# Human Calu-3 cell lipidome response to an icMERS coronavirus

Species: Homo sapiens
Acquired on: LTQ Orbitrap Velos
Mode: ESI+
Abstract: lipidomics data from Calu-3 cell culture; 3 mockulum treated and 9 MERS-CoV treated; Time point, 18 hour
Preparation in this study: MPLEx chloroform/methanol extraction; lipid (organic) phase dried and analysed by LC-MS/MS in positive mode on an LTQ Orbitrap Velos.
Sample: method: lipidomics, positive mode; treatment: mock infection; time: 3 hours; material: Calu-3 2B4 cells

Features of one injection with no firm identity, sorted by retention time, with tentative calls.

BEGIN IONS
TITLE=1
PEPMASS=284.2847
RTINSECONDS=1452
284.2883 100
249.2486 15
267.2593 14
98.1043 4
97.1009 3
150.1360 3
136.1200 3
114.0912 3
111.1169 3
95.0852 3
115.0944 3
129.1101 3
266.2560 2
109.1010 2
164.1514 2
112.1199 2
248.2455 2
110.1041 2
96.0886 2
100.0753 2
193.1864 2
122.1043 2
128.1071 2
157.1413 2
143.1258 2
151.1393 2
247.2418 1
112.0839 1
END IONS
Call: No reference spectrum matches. No confident formula. Neutral losses: NH3 to 267.2593, H2O + NH3 to 249.2486.

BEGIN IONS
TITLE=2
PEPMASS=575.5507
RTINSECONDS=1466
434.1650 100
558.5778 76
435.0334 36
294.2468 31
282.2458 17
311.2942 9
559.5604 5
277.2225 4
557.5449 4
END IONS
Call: The ion is C37H71N2O2+. This scan alone may not settle the call. Much of the strong signal is not assigned to this ion.

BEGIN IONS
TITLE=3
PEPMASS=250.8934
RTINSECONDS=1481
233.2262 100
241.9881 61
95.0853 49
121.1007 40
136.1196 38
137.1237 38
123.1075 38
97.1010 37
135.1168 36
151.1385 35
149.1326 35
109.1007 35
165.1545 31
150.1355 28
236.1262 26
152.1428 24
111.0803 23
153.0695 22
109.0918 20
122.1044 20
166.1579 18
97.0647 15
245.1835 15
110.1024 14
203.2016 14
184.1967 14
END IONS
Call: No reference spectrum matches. No confident formula.

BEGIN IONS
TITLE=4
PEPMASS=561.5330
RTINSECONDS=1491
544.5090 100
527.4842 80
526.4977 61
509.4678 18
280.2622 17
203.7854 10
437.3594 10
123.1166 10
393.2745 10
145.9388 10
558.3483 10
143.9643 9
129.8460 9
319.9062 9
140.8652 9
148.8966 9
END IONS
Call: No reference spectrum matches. No confident formula. Neutral losses: H2O + NH3 to 526.4977. Small ions: 123.1166 C9H15+.

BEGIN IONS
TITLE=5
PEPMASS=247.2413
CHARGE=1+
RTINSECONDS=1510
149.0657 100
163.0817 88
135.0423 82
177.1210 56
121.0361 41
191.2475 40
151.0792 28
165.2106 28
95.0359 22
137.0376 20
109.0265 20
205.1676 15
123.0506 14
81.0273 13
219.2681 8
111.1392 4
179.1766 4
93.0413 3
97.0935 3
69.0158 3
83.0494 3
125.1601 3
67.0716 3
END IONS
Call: The ion is C18H31+. This scan alone may not settle the call. Much of the strong signal is not assigned to this ion.

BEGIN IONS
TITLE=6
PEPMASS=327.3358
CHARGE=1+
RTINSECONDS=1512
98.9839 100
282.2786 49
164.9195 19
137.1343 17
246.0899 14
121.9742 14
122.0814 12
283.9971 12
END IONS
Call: The ion is C20H43N2O+. This scan alone may not settle the call.

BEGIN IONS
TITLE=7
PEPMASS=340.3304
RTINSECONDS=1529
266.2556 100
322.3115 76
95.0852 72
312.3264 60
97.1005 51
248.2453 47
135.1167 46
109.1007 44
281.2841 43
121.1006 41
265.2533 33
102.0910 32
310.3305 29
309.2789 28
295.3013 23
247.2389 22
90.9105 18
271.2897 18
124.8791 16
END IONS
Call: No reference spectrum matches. No confident formula. Small ions: 135.1167 C10H15+, 121.1006 C9H13+, 109.1007 C8H13+, 102.0910 C5H12NO+, 97.1005 C7H13+, 95.0852 C7H11+.

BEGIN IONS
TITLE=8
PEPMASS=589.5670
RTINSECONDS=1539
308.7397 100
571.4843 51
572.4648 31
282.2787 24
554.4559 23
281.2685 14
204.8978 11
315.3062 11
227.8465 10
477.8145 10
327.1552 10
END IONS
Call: Tentative composition C38H73N2O2+. This scan alone may not settle the call.

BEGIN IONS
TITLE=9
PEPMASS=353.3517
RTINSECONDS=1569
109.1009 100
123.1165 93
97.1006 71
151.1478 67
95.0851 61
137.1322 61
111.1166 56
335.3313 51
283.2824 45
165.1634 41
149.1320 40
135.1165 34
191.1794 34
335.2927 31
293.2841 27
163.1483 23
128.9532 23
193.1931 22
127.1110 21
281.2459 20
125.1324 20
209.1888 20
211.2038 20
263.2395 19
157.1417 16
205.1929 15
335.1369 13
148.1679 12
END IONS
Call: Tentative composition C22H45N2O+. This scan alone may not settle the call. (p = 0.68).
Peaks:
95.0851: C7H11+
97.1006: C7H13+
109.1009: C8H13+
111.1166: C8H15+
123.1165: C9H15+
125.1324: C9H17+
127.1110: C8H15O+
135.1165: C10H15+
137.1322: C10H17+
149.1320: C11H17+
151.1478: C11H19+
163.1483: C12H19+
165.1634: C12H21+
191.1794: C14H23+
293.2841: C20H37O+

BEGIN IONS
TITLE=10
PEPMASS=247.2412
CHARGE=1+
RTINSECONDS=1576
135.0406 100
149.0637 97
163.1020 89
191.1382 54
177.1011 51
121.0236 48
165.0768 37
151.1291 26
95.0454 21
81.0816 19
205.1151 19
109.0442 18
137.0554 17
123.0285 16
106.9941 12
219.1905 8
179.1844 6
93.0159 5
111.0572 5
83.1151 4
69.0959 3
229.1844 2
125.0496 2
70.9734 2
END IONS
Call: The ion is C18H31+. This scan alone may not settle the call. Much of the strong signal is not assigned to this ion.

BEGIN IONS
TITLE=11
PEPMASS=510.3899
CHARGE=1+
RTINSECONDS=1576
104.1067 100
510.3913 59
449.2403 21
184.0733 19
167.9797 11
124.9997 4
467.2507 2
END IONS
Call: Tentatively the lipid LPC O-18:0 (C26H56NO6P, [M+H]+). (p = 0.68).
Peaks:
104.1067: C5H14NO+
184.0733: C5H15NO4P+
510.3913: precursor

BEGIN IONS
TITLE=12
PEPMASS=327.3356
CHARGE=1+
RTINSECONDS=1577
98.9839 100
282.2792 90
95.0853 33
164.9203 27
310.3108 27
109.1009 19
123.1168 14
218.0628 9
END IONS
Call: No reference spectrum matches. No confident formula. Neutral losses: C2H7N to 282.2792. Small ions: 123.1168 C9H15+, 109.1009 C8H13+, 95.0853 C7H11+.

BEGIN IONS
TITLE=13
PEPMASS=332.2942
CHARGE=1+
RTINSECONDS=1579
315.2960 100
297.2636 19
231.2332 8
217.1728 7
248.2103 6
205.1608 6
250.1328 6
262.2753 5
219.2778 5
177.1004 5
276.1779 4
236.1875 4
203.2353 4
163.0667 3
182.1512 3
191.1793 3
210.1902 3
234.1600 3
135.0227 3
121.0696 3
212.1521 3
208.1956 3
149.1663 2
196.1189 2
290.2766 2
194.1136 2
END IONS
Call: The ion is C22H38NO+. This scan alone may not settle the call. Much of the strong signal is not assigned to this ion.

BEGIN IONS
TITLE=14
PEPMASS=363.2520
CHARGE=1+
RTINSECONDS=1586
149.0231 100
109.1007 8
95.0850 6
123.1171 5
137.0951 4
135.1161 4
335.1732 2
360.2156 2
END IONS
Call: [M+H]+ of C22H34O4; a weak lead is Diheptyl phthalate, CCCCCCCOC(=O)c1ccccc1C(=O)OCCCCCCC or something close to it. (p = 0.53).
Peaks:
95.0850: C7H11+
109.1007: C8H13+
123.1171: C9H15+
149.0231: C8H5O3+

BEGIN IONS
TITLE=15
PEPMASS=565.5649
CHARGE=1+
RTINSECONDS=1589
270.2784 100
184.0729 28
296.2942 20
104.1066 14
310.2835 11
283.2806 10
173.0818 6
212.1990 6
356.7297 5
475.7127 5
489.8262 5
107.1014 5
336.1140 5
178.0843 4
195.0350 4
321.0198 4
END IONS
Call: Tentative composition C36H73N2O2+. (p = 0.76).
Peaks:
104.1066: C5H14NO+
270.2784: C17H36NO+
296.2942: C19H38NO+

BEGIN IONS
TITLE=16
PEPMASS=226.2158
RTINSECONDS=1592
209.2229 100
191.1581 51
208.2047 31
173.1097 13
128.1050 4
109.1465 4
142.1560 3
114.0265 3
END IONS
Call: The ion is C14H28NO+. This scan alone may not settle the call. Much of the strong signal is not assigned to this ion.

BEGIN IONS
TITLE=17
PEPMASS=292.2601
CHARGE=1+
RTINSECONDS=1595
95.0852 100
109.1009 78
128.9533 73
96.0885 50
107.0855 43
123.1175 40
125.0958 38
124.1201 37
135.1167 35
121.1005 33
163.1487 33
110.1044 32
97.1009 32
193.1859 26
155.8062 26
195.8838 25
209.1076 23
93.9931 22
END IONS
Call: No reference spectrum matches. No confident formula. Small ions: 97.1009 C7H13+.

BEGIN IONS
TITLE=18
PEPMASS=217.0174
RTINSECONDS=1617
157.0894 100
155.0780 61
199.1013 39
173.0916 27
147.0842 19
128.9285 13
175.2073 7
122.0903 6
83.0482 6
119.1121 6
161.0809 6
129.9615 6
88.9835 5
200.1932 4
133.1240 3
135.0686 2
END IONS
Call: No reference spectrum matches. No confident formula.

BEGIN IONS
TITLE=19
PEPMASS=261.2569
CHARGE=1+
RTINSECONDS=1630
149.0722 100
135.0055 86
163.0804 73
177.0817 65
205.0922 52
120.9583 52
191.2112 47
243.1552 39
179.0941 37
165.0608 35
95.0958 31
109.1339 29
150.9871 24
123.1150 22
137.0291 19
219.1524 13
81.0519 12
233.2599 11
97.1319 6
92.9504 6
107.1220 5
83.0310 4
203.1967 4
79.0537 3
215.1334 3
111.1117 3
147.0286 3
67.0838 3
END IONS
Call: The ion is C19H33+. This scan alone may not settle the call. Much of the strong signal is not assigned to this ion.
